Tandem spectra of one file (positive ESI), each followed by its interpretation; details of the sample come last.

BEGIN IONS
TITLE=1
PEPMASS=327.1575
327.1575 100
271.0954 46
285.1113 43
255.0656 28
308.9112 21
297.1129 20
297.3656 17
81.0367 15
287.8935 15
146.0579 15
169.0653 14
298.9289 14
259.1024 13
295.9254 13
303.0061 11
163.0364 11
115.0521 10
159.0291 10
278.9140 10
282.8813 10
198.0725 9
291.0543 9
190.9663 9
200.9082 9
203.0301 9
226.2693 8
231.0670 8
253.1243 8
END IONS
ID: The ion is C20H23O4+. A better scan would help confirm this. RT = 51 s

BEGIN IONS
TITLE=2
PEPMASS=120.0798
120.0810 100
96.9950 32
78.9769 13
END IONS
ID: Tentative composition C8H10N+. A better scan would help confirm this. RT = 49 s

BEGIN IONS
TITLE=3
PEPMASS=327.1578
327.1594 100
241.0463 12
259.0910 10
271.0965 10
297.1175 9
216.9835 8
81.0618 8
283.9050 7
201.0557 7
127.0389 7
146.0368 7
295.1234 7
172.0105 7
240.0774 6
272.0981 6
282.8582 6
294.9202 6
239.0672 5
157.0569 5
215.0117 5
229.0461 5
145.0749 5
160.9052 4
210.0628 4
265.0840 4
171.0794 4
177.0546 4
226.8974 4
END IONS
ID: The ion is C20H23O4+. A better scan would help confirm this. RT = 54 s

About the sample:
Source: Citrus sinensis
MS platform: maXis 4G
Preparation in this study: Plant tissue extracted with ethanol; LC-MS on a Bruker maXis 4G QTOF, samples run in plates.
Strain: Parson Brown
Genotype: rootstock: Sour Orange
Health: Sick
Hlb disease rating: 4
Material: Leaf
Title: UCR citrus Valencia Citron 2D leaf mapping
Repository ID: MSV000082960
